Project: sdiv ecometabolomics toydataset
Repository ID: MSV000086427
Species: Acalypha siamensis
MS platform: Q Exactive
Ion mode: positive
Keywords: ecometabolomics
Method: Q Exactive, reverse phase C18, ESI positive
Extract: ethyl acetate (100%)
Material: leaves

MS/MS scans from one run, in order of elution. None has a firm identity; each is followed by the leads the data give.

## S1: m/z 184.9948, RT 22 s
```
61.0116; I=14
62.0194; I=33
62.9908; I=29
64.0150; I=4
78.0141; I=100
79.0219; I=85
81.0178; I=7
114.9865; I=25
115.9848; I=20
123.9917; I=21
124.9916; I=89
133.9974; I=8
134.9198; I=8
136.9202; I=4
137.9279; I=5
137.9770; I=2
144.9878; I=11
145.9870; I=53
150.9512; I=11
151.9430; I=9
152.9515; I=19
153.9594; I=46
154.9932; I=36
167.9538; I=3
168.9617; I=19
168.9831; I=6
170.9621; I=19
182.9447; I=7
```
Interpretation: Formula candidates: C4H9O4S2+ (41% of fragment height).

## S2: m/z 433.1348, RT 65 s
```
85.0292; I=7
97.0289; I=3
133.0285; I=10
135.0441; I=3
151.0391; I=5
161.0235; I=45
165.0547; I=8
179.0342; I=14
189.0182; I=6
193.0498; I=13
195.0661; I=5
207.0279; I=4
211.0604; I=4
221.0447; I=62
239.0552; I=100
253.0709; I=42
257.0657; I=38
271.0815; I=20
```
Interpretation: [M+H]+ of C18H24O12; a weak lead is Griselinoside, COC(=O)C1=COC(OC2OC(CO)C(O)C(O)C2O)C2C(C(=O)OC)CC(=O)C12 or something close to it.
Assigned peaks: m/z 85.0292 C4H5O2+ | m/z 133.0285 C8H5O2+ | m/z 151.0391 C8H7O3+ | m/z 161.0235 C9H5O3+ | m/z 165.0547 C9H9O3+ | m/z 179.0342 C9H7O4+ | m/z 193.0498 C10H9O4+ | m/z 195.0661 C10H11O4+ | m/z 221.0447 C11H9O5+ | m/z 239.0552 C11H11O6+ | m/z 253.0709 C12H13O6+ | m/z 257.0657 C11H13O7+ | m/z 271.0815 C12H15O7+
Structure candidates for C18H24O12 [M+H]+, most likely first: Griselinoside, COC(=O)C1=COC(OC2OC(CO)C(O)C(O)C2O)C2C(C(=O)OC)CC(=O)C12 (0.65) | COC(=O)C1=COC(OC2OC(CO)C(O)C(O)C2O)C2CCC(=O)C12C(=O)OC (0.06) | not listed (0.29)

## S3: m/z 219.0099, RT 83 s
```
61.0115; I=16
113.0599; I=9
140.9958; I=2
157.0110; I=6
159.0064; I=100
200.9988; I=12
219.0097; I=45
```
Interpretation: Precursor loses H2O to 200.9988. Formula candidates: C6H8ClN4OS+ (66% of fragment height).
